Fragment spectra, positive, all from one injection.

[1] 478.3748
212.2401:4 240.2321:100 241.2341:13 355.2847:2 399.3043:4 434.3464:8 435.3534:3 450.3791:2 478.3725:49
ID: Best ion formula, uncertain: C25H52NO7+. Retention 360 s.
Assigned peaks: m/z 240.2321 C15H30NO+; m/z 434.3464 C23H48NO6+; m/z 478.3725 C25H52NO7+ precursor
Possible structures for C25H51NO7 [M+H]+ (probability): 0.20 CCCCCCCCCCCCN(C=O)CCOCCOCCOCCOCCOCCO (in silico); 0.80 other

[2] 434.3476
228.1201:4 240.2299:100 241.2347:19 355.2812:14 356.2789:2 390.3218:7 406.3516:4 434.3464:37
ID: Likely formula C23H47NO6 ([M+H]+, ion C23H48NO6+). Retention 362 s.
Assigned peaks: m/z 240.2299 C15H30NO+; m/z 355.2812 C21H39O4+; m/z 390.3218 C21H44NO5+; m/z 406.3516 C22H48NO5+; m/z 434.3464 C23H48NO6+ precursor
Possible structures for C23H47NO6 [M+H]+ (probability): 0.23 CCCCCCCCCCCCN(C=O)CCOCCOCCOCCOCCO (in silico); 0.77 other

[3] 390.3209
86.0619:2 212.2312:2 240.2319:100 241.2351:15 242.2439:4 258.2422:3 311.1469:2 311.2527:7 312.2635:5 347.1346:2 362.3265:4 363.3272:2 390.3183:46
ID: Formula candidates: C21H44NO5+ 0.23. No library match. Retention 362 s.

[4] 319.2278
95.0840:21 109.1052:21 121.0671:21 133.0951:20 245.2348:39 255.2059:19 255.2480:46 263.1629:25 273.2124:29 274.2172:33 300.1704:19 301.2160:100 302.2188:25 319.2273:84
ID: Best ion formula, uncertain: C20H31O3+. Much of the strong signal is not assigned to this ion. Retention 363 s.

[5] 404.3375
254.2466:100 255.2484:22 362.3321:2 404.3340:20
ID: Likely formula C22H45NO5 ([M+H]+, ion C22H46NO5+). Retention 364 s.
Assigned peaks: m/z 254.2466 C16H32NO+; m/z 404.3340 C22H46NO5+ precursor
Possible structures for C22H45NO5 [M+H]+ (probability): 0.16 CCCCCCCCCCCCN(CCOCCOCCOCCO)C(C)=O (in silico); 0.84 other

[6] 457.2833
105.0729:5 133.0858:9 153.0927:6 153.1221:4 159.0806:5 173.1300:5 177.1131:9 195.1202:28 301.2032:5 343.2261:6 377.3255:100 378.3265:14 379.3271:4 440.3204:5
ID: [M+H]+ of C21H44O8S; a weak lead is CCCCCCCCCCCCCOCCOCCOCCOCCOS(=O)(=O)O or something close to it. Class: Organic sulfuric acids and derivatives. Retention 370 s.
Assigned peaks: m/z 105.0729 C5H13S+; m/z 133.0858 C6H13O3+; m/z 159.0806 C11H11O+; m/z 177.1131 C8H17O4+; m/z 343.2261 C19H35O3S+; m/z 377.3255 C21H45O5+
Possible structures for C21H44O8S [M+H]+ (probability): 0.58 CCCCCCCCCCCCCOCCOCCOCCOCCOS(=O)(=O)O; 0.42 other

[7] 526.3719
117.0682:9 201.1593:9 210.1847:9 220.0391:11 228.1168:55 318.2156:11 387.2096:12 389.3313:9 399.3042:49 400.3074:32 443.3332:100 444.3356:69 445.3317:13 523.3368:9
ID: Formula candidates: C27H53NNaO7+ 0.08. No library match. Retention 370 s.

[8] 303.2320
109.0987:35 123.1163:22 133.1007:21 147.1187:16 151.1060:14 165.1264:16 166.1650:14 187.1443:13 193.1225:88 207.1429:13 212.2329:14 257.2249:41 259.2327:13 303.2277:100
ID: Likely formula C20H30O2 ([M+H]+, ion C20H31O2+). Retention 371 s.
Assigned peaks: m/z 123.1163 C9H15+; m/z 133.1007 C10H13+; m/z 165.1264 C11H17O+; m/z 193.1225 C12H17O2+; m/z 257.2249 C19H29+
Possible structures for C20H30O2 [M+H]+ (probability): 0.34 (5xi,9xi,13alpha)-Pimara-7,15-dien-18-oic acid, C=CC1(C)CCC2C(=CCC3C(C)(C(=O)O)CCCC23C)C1; 0.66 other

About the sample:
Source: Homo sapiens
Acquired on: maXis
Preparation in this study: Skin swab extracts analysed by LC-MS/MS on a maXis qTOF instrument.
Material: skin swab extract
Study: skin swabs
